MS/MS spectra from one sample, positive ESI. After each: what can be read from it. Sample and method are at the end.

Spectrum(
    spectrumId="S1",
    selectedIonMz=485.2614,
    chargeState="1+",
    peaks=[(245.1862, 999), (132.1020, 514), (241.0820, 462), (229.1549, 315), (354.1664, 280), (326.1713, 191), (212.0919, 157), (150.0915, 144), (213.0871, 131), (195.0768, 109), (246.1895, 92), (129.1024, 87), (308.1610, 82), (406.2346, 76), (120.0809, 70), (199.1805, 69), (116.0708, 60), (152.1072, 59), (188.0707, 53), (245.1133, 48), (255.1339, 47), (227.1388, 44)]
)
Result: Fragment formulas: 354.1664 C16H24N3O6+, 326.1713 C15H24N3O5+, 245.1862 C12H25N2O3+, 241.0820 C10H13N2O5+, 229.1549 C11H21N2O3+, 132.1020 C6H14NO2+. Ion formula probably C22H37N4O8+. (p = 0.80). It comes off at 3.3 min.

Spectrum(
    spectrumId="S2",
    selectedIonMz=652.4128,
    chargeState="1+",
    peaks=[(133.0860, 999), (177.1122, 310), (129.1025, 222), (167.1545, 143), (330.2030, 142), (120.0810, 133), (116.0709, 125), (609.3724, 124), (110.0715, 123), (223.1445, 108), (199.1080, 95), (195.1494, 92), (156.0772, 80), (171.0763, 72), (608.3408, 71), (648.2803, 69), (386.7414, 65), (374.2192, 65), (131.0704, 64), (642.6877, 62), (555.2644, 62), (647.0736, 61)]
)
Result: [M+NH4]+ of C28H58O15, probably HO-PEG14-OH, OCCOCCOCCOCCOCCOCCOCCOCCOCCOCCOCCOCCOCCOCCO. This scan alone may not settle the call. (p = 0.77). It comes off at 3.1 min.
Structure candidates for C28H58O15 [M+NH4]+, most likely first: HO-PEG14-OH, OCCOCCOCCOCCOCCOCCOCCOCCOCCOCCOCCOCCOCCOCCO 0.77 | something else 0.23

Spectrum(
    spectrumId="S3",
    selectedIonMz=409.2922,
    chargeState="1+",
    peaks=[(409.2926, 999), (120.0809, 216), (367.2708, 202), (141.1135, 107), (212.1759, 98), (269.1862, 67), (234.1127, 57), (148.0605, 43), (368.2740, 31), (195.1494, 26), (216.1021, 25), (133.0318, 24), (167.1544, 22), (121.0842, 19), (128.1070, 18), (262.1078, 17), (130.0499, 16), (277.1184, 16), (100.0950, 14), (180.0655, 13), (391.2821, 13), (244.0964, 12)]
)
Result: Composition C20H37N6O3+; not identified further. Likely class: Carboxylic acids and derivatives. This scan alone may not settle the call. (p = 0.92). It comes off at 3.1 min.
Structure candidates for C20H38N6O4 [M+H-H2O]+, most likely first: leupeptin, CC(=O)NC(CC(C)C)C(=O)NC(CC(C)C)C(=O)NC(C=O)CCCNC(=N)N 0.23 | something else 0.77

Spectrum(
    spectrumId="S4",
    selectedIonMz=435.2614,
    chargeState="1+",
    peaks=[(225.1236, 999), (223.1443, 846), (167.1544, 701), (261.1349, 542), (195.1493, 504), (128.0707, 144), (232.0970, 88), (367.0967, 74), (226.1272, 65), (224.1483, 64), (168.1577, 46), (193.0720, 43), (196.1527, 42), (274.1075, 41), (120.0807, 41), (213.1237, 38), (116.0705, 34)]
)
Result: Peaks explained: 261.1349 C13H17N4O2+, 225.1236 C11H17N2O3+, 223.1443 C12H19N2O2+, 195.1493 C11H19N2O+, 167.1544 C10H19N2+, 128.0707 C6H10NO2+. C22H35N4O5+; most likely C22H34N4O5 as [M+H]+. No structure assigned. (p = 0.81). It comes off at 3.0 min.

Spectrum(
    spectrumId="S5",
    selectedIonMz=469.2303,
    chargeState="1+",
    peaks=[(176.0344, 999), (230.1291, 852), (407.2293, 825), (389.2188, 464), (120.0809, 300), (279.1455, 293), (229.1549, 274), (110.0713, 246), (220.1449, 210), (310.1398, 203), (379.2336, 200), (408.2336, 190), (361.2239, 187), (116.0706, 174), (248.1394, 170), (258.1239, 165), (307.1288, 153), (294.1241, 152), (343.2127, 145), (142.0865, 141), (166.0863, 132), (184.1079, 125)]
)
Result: Ion formula probably C21H33N4O8+. This spectrum alone may not be enough to confirm it. (p = 0.59). It comes off at 3.1 min.
Structure candidates for C21H32N4O8 [M+H]+, most likely first: CC(C)C(NC(=O)C(N)CO)C(=O)NC(C(=O)NC(Cc1ccc(O)cc1)C(=O)O)C(C)O (in silico) 0.10 | something else 0.90

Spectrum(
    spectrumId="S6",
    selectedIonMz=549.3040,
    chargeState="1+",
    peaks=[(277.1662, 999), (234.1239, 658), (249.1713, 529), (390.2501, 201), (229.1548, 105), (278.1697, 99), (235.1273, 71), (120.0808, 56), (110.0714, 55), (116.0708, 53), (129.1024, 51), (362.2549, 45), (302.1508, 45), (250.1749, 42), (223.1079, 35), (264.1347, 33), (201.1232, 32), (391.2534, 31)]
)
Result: Ion formula probably C26H41N6O7+. This scan alone may not settle the call. (p = 0.70). It comes off at 3.2 min.

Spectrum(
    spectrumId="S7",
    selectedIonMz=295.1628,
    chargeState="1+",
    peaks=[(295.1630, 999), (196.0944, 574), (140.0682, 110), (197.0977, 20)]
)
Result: Ion formula probably C13H24N2NaO4+. (p = 0.71). It comes off at 3.0 min.

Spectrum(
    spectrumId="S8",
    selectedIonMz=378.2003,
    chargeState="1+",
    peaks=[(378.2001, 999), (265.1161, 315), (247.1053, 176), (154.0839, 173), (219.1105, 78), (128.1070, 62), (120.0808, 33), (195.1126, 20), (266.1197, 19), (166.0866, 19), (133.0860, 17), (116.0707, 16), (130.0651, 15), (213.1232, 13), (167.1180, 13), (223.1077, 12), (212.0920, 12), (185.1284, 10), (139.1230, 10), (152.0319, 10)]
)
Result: C17H29N3NaO5+; most likely C17H29N3O5 as [M+Na]+. No structure assigned. (p = 0.87). It comes off at 3.3 min.

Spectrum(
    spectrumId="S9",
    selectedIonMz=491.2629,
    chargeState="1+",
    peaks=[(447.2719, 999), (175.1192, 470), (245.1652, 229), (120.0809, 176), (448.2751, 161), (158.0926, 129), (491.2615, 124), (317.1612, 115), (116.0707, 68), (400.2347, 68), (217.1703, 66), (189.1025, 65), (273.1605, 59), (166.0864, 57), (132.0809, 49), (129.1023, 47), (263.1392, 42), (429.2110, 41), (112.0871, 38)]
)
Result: Neutral losses: CO2 to 447.2719. C23H35N6O6+; most likely C23H34N6O6 as [M+H]+. No structure assigned. (p = 0.89). It comes off at 3.1 min.

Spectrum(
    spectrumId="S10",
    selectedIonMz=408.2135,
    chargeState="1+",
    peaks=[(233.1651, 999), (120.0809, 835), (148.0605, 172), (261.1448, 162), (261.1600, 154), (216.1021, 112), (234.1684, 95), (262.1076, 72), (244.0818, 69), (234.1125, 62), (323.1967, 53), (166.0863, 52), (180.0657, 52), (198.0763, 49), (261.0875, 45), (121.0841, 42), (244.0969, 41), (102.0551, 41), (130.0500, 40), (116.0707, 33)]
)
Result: [M+H]+ of C20H29N3O6; a weak lead is Phe-Leu-Glu, CC(C)CC(NC(=O)C(N)Cc1ccccc1)C(=O)NC(CCC(=O)O)C(=O)O or something close to it. Likely class: Polypeptides. (p = 0.52). It comes off at 3.1 min.
Structure candidates for C20H29N3O6 [M+H]+, most likely first: Phe-Leu-Glu, CC(C)CC(NC(=O)C(N)Cc1ccccc1)C(=O)NC(CCC(=O)O)C(=O)O 0.15 | Phe-Ile-Glu, CCC(C)C(NC(=O)C(N)Cc1ccccc1)C(=O)NC(CCC(=O)O)C(=O)O 0.11 | Ile-Phe-Glu, CCC(C)C(N)C(=O)NC(Cc1ccccc1)C(=O)NC(CCC(=O)O)C(=O)O 0.03 | something else 0.71

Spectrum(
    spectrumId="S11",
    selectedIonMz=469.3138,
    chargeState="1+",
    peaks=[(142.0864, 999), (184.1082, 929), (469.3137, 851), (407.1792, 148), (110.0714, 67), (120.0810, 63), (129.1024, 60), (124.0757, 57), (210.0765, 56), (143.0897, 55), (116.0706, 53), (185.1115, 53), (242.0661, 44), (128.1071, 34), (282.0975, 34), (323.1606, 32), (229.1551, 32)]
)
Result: Small ions: 142.0864 C7H12NO2+, 124.0757 C7H10NO+, 116.0706 C5H10NO2+, 110.0714 C5H8N3+. No formula scored well. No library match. It comes off at 3.1 min.

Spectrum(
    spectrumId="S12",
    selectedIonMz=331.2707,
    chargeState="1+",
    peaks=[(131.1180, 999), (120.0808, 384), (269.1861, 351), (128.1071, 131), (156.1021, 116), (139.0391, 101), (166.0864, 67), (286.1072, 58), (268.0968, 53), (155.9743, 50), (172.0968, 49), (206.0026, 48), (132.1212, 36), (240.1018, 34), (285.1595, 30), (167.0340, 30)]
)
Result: Small ions: 156.1021 C8H14NO2+, 131.1180 C6H15N2O+, 128.1071 C7H14NO+. Tentative formulas, best first: C16H35N4O3+ (score 0.23, explains 57%). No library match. It comes off at 3.1 min.

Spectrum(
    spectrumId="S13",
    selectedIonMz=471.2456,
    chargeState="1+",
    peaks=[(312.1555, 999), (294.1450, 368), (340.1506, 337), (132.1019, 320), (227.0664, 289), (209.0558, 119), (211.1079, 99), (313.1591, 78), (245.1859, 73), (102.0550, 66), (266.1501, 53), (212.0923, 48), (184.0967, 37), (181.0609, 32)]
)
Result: Ion formula probably C21H35N4O8+. (p = 0.58). It comes off at 3.3 min.

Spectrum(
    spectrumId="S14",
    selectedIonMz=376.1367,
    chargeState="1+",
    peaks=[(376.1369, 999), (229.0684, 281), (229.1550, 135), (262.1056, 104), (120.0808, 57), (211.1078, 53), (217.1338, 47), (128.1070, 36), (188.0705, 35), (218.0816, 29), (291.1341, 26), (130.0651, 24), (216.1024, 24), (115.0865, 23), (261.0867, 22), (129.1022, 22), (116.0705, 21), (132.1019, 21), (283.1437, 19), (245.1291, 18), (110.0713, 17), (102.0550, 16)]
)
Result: C17H23NNaO7+; most likely C17H23NO7 as [M+Na]+. No structure assigned. Likely class: Carboxylic acids and derivatives. This scan alone may not settle the call. (p = 0.82). It comes off at 3.0 min.

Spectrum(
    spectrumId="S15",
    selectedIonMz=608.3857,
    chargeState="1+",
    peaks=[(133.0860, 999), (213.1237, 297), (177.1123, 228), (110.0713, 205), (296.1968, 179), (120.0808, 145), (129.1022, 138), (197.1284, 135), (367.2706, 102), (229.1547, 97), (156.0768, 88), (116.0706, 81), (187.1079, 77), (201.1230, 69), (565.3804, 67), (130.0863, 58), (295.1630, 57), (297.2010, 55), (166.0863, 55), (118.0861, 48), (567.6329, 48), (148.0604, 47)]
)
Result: [M+NH4]+ of C26H54O14, probably HO-PEG13-OH, OCCOCCOCCOCCOCCOCCOCCOCCOCCOCCOCCOCCOCCO. This scan alone may not settle the call. (p = 0.78). It comes off at 3.0 min.
Structure candidates for C26H54O14 [M+NH4]+, most likely first: HO-PEG13-OH, OCCOCCOCCOCCOCCOCCOCCOCCOCCOCCOCCOCCOCCO 0.78 | something else 0.22

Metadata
Organism or sample type: Kitasatospora sp. OK780
Mass spectrometer: Q Exactive
Run details: extract: methanol-water (1:1); strain: Kitasatospora sp. OK780; material: culture supernatant; medium: R2A; method: C18 reverse phase, positive mode, Q Exactive
Title: Populus trees 153 microbial isolates
Tags: Populus tree, Plant-microbiome
